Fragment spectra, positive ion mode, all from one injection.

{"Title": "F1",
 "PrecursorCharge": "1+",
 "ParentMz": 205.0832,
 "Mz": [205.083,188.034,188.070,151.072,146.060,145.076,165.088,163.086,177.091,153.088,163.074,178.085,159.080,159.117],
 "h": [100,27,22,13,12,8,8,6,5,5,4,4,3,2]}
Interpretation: Ion formula probably C10H14NaO3+. This scan alone may not settle the call. It comes off at 174 s.

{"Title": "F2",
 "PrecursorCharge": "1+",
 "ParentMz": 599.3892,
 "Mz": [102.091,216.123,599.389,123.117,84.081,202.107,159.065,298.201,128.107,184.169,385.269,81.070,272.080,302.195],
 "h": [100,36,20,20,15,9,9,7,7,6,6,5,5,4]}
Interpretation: Fragments with one fitting formula: 159.065 C7H11O4+, 128.107 C7H14NO+, 123.117 C9H15+, 102.091 C5H12NO+, 84.081 C5H10N+, 81.070 C6H9+. Formula candidates: C31H55N2O9+ (score 0.37, explains 91%). It comes off at 176 s.

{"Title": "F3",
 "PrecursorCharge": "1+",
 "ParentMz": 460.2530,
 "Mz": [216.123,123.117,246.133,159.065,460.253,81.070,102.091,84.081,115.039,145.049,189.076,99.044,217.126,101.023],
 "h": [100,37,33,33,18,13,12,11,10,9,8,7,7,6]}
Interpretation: C22H38NO9+; most likely C22H37NO9 as [M+H]+. No structure assigned. (p = 0.84). It comes off at 180 s.
Ranked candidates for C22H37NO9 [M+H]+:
  0.20 COC(=O)CCC(=O)OC1CC(C)(C)N(CCOC(=O)CCC(=O)OCCO)C(C)(C)C1 (in silico)
  0.80 not listed
Peaks:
  81.070: C6H9+
  84.081: C5H10N+
  99.044: C5H7O2+
  101.023: C4H5O3+
  102.091: C5H12NO+
  115.039: C5H7O3+
  123.117: C9H15+
  145.049: C6H9O4+
  159.065: C7H11O4+
  189.076: C8H13O5+
  216.123: C10H18NO4+
  246.133: C11H20NO5+
  460.253: C22H38NO9+ precursor

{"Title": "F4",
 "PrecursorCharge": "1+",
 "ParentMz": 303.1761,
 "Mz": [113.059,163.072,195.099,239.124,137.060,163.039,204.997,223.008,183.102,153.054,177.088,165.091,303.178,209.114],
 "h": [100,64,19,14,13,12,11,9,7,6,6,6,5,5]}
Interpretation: Ion formula probably C11H23N6O4+. (p = 0.69). It comes off at 180 s.
Peaks:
  113.059: C6H9O2+
  163.072: C6H7N6+
  209.114: C8H13N6O+ (C3H10O3 lost)
  239.124: C9H15N6O2+ (C2H8O2 lost)
  303.178: C11H23N6O4+ precursor

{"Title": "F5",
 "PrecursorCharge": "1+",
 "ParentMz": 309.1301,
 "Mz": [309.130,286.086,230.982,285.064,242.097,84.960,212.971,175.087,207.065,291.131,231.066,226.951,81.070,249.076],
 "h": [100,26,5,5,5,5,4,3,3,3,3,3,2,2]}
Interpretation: Ion formula probably C14H22NaO6+. This scan alone may not settle the call. It comes off at 187 s.

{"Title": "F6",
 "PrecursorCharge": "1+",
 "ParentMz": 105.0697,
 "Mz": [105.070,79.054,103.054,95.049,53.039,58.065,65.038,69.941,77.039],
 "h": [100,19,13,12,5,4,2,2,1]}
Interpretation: Ion formula C8H9+; adduct and structure open. It comes off at 191 s.

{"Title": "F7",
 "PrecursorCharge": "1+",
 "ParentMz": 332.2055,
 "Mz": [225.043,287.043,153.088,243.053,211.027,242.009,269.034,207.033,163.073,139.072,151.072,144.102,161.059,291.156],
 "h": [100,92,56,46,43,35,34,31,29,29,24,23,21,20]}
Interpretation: Ion formula probably C16H30NO6+. This scan alone may not settle the call. Some main peaks are unassigned, so the spectrum may be mixed. It comes off at 195 s.

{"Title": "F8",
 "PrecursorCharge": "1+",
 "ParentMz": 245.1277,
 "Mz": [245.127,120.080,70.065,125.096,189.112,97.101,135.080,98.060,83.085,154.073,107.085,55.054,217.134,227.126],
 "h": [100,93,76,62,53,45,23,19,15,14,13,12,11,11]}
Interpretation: [M+H]+ of C14H16N2O2; probably cyclo(L-Phe-D-Pro), O=C1NC(Cc2ccccc2)C(=O)N2CCCC12 or a near isomer. (p = 0.75). It comes off at 196 s.
Ranked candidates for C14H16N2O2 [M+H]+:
  0.48 cyclo(L-Phe-D-Pro), O=C1NC(Cc2ccccc2)C(=O)N2CCCC12
  0.03 O=C1NC(=O)C(Cc2ccccc2)N2CCCC12
  0.49 not listed
Peaks:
  55.054: C4H7+
  70.065: C4H8N+
  83.085: C6H11+
  97.101: C7H13+
  98.060: C5H8NO+
  107.085: C8H11+
  120.080: C8H10N+
  125.096: C8H13O+
  135.080: C9H11O+
  154.073: C7H10N2O2+•
  217.134: C13H17N2O+ (CO lost)
  245.127: C14H17N2O2+ precursor

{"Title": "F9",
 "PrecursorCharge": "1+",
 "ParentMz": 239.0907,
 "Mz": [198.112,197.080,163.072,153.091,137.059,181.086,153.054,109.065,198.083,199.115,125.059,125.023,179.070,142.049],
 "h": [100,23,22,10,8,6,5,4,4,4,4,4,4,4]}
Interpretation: Ion formula C12H15O5+; adduct and structure open. This scan alone may not settle the call. Some main peaks are unassigned, so the spectrum may be mixed. It comes off at 198 s.

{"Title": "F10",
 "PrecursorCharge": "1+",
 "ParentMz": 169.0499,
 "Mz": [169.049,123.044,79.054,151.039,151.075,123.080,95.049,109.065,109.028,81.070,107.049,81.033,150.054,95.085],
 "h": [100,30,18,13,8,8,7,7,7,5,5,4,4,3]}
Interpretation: C8H9O4+; most likely C8H8O4 as [M+H]+. No structure assigned. (p = 0.82). It comes off at 199 s.
Ranked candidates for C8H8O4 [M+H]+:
  0.10 Norcantharidin, O=C1OC(=O)C2C3CCC(O3)C12
  0.04 5,7,9-trioxatricyclo[6.3.0.02,6]undec-10-en-4-one, O=C1CC2C(O1)OC1OC=CC12
  0.86 not listed
Peaks:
  79.054: C6H7+ (C2H2O4 lost)
  81.033: C5H5O+ (C3H4O3 lost)
  81.070: C6H9+ (C2O4 lost)
  95.049: C6H7O+ (C2H2O3 lost)
  107.049: C7H7O+ (CH2O3 lost)
  109.028: C6H5O2+ (C2H4O2 lost)
  123.044: C7H7O2+ (CH2O2 lost)
  151.039: C8H7O3+ (H2O lost)
  169.049: C8H9O4+ precursor

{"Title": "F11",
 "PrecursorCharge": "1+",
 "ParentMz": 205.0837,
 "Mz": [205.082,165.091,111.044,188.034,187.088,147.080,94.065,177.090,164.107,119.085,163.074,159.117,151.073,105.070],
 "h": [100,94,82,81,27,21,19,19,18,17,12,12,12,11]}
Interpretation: Ion formula probably C10H14NaO3+. Another ion of the same compound would help confirm this. (p = 0.72). It comes off at 201 s.
Peaks:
  105.070: C8H9+
  111.044: C6H7O2+ (C4H7NaO lost)
  119.085: C9H11+ (CH3NaO3 lost)
  147.080: C10H11O+ (H3NaO2 lost)
  151.073: C7H12NaO2+ (C3H2O lost)
  165.091: C10H13O2+ (HNaO lost)
  205.082: C10H14NaO3+ precursor

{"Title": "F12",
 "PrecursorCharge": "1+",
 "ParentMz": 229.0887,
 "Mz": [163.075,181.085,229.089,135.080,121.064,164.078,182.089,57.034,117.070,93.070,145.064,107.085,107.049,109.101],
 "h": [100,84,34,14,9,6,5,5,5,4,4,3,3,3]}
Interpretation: C11H17O3S+; most likely C11H16O3S as [M+H]+. No structure assigned. (p = 0.86). It comes off at 204 s.
Peaks:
  57.034: C3H5O+
  93.070: C7H9+
  117.070: C9H9+
  121.064: C8H9O+
  135.080: C9H11O+ (C2H6O2S lost)
  163.075: C10H11O2+ (CH6OS lost)
  181.085: C10H13O3+ (CH4S lost)
  229.089: C11H17O3S+ precursor

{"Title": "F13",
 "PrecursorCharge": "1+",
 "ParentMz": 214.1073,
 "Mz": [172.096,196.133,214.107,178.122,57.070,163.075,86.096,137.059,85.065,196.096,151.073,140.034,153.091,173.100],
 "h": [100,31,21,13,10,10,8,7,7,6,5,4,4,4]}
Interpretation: C10H16NO4+; most likely C10H15NO4 as [M+H]+. No structure assigned. (p = 0.85). It comes off at 208 s.
Peaks:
  57.070: C4H9+
  85.065: C5H9O+
  86.096: C5H12N+
  137.059: C8H9O2+ (C2H7NO2 lost)
  140.034: C6H6NO3+ (C4H10O lost)
  153.091: C9H13O2+ (CH3NO2 lost)
  172.096: C8H14NO3+ (C2H2O lost)
  196.096: C10H14NO3+ (H2O lost)
  214.107: C10H16NO4+ precursor

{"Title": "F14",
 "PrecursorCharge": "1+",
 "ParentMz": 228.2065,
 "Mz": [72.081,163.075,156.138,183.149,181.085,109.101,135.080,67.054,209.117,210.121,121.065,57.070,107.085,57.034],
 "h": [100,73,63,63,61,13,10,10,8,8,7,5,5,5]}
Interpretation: Ion formula C12H26N3O+; adduct and structure open. This scan alone may not settle the call. (p = 0.94). It comes off at 213 s.
Peaks:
  57.034: C3H5O+
  57.070: C4H9+
  67.054: C5H7+
  72.081: C4H10N+
  107.085: C8H11+
  109.101: C8H13+
  121.065: C8H9O+
  156.138: C9H18NO+ (C3H8N2 lost)
  183.149: C10H19N2O+ (C2H7N lost)

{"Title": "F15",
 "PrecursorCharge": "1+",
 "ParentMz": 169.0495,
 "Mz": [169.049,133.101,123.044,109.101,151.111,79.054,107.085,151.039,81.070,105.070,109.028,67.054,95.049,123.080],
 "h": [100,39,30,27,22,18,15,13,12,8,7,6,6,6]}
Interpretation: C8H9O4+; most likely C8H8O4 as [M+H]+. No structure assigned. It comes off at 222 s.

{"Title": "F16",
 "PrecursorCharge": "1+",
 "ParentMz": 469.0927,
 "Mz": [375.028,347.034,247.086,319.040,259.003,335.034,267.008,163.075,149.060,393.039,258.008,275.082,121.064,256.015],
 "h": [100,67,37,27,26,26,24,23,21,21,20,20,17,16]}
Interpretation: Likely metal adduct ion. (p = 0.60). It comes off at 222 s.

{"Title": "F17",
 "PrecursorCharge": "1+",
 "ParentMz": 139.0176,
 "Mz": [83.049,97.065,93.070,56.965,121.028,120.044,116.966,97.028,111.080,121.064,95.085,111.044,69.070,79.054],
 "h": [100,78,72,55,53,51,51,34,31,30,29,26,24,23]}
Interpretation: Likely calcium adduct ion: CaC4H7N2O+. This scan alone may not settle the call. (p = 0.77). It comes off at 231 s.

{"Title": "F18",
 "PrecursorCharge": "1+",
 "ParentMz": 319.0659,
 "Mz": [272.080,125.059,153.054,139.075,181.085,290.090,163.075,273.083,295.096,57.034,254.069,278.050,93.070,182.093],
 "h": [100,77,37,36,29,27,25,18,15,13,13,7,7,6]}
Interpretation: Fragments with one fitting formula: 153.054 C8H9O3+, 125.059 C7H9O2+, 93.070 C7H9+, 57.034 C3H5O+. It comes off at 238 s.

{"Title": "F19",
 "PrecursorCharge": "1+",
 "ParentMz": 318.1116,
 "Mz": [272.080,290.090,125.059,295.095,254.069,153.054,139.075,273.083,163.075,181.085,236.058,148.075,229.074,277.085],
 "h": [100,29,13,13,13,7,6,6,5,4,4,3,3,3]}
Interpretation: Fragments with one fitting formula: 153.054 C8H9O3+, 125.059 C7H9O2+. It comes off at 238 s.

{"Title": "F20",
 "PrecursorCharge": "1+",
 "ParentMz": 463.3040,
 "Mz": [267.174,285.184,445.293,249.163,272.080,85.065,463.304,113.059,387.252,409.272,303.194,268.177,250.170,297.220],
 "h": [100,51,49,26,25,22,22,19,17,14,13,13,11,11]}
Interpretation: C27H43O6+; most likely C27H42O6 as [M+H]+. No structure assigned. Likely class: Steroids and steroid derivatives. (p = 0.86). It comes off at 240 s.
Peaks:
  85.065: C5H9O+
  113.059: C6H9O2+
  249.163: C19H21+
  285.184: C19H25O2+
  297.220: C21H29O+
  303.194: C19H27O3+
  387.252: C24H35O4+ (C3H8O2 lost)
  409.272: C27H37O3+ (3 H2O lost)
  445.293: C27H41O5+ (H2O lost)
  463.304: C27H43O6+ precursor

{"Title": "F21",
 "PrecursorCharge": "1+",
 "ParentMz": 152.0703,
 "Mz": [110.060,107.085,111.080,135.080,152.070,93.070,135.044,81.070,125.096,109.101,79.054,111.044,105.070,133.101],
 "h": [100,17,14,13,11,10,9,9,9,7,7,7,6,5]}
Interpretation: C8H10NO2+; most likely C8H9NO2 as [M+H]+. No structure assigned. (p = 0.78). It comes off at 243 s.
Ranked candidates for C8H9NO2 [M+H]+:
  0.17 Acetaminophen, CC(=O)Nc1ccc(O)cc1
  0.08 3-Acetamidophenol, CC(=O)Nc1cccc(O)c1
  0.75 not listed
Peaks:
  79.054: C6H7+ (C2H3NO2 lost)
  81.070: C6H9+ (C2HNO2 lost)
  93.070: C7H9+ (CHNO2 lost)
  110.060: C6H8NO+ (C2H2O lost)
  111.044: C6H7O2+ (C2H3N lost)
  135.044: C8H7O2+ (NH3 lost)
  152.070: C8H10NO2+ precursor

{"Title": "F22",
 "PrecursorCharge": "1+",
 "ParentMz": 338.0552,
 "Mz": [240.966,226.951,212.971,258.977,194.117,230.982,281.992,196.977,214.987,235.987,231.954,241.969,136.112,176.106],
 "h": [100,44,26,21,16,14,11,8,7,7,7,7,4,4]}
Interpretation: Likely inorganic or metal-containing ion. (p = 0.80). It comes off at 244 s.

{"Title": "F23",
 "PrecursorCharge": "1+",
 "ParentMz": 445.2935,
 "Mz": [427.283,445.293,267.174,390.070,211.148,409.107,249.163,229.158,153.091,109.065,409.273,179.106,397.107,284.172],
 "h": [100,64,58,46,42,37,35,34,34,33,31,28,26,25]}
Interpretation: C27H41O5+; most likely C27H40O5 as [M+H]+. No structure assigned. (p = 0.78). It comes off at 244 s.
Peaks:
  109.065: C7H9O+
  153.091: C9H13O2+
  179.106: C11H15O2+
  211.148: C16H19+
  229.158: C16H21O+
  267.174: C19H23O+
  409.273: C27H37O3+ (2 H2O lost)
  427.283: C27H39O4+ (H2O lost)
  445.293: C27H41O5+ precursor

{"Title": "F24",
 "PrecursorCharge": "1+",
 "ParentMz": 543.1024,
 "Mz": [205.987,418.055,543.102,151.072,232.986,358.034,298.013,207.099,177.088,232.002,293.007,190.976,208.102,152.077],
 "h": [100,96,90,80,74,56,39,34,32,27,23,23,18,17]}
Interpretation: Formula candidates: C23H24N2NaO10S+ (score 0.24, explains 90%). It comes off at 245 s.

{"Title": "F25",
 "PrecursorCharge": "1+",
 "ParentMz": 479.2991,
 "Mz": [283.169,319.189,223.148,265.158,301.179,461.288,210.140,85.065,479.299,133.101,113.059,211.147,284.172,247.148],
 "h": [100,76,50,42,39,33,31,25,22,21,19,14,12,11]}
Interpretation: C27H43O7+; most likely C27H42O7 as [M+H]+. No structure assigned. Likely class: Steroids and steroid derivatives. (p = 0.99). It comes off at 245 s.
Peaks:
  85.065: C5H9O+
  113.059: C6H9O2+
  133.101: C10H13+
  210.140: C16H18+•
  211.147: C16H19+
  223.148: C17H19+
  247.148: C19H19+
  301.179: C19H25O3+
  319.189: C19H27O4+
  461.288: C27H41O6+ (H2O lost)
  479.299: C27H43O7+ precursor

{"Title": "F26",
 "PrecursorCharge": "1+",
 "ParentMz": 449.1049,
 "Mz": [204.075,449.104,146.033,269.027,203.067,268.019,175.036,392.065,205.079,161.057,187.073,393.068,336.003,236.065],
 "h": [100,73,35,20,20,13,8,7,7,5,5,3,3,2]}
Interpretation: Ion formula probably C20H26NaO6S2+. This scan alone may not settle the call. (p = 0.72). It comes off at 247 s.
Peaks:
  146.033: C7H7NaO2+•
  161.057: C8H10NaO2+
  175.036: C8H8NaO3+
  187.073: C10H12NaO2+
  203.067: C10H12NaO3+
  204.075: C10H13NaO3+•
  268.019: C10H13NaO3S2+•
  269.027: C10H14NaO3S2+
  449.104: C20H26NaO6S2+ precursor

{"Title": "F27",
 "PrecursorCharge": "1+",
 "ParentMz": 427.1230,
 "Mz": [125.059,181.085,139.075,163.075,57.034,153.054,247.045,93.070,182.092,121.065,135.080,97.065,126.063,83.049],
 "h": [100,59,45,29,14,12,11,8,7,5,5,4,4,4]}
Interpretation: Ion formula probably C20H27O6S2+. Another ion of the same compound would help confirm this. (p = 0.67). It comes off at 247 s.
Peaks:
  57.034: C3H5O+
  83.049: C5H7O+
  93.070: C7H9+
  97.065: C6H9O+
  121.065: C8H9O+
  125.059: C7H9O2+
  135.080: C9H11O+
  139.075: C8H11O2+
  153.054: C8H9O3+
  163.075: C10H11O2+
  181.085: C10H13O3+
  247.045: C10H15O3S2+

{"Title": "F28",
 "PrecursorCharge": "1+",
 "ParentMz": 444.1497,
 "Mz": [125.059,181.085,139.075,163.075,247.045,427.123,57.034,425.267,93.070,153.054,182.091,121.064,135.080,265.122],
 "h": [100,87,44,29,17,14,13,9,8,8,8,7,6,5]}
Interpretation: Ion formula probably C20H30NO6S2+. Another ion of the same compound would help confirm this. (p = 0.57). It comes off at 247 s.
Peaks:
  57.034: C3H5O+
  93.070: C7H9+
  121.064: C8H9O+
  125.059: C7H9O2+
  135.080: C9H11O+
  139.075: C8H11O2+
  153.054: C8H9O3+
  163.075: C10H11O2+
  181.085: C10H13O3+
  247.045: C10H15O3S2+
  265.122: C18H17O2+
  427.123: C20H27O6S2+ (NH3 lost)

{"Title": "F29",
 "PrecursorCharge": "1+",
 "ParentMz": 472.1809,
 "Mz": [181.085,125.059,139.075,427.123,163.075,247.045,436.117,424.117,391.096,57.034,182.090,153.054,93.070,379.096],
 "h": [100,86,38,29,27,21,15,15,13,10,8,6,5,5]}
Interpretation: Precursor loses C2H7N to 427.123. Fragments with one fitting formula: 153.054 C8H9O3+, 125.059 C7H9O2+, 93.070 C7H9+, 57.034 C3H5O+. Formula candidates: C21H30NO11+ (score 0.44, explains 71%). It comes off at 248 s.

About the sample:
Organism: Alternaria
MS platform: Q Exactive
Sample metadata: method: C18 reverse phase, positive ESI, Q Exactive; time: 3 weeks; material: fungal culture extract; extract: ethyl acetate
Project: Chemical and Genetic Fungal Diversity
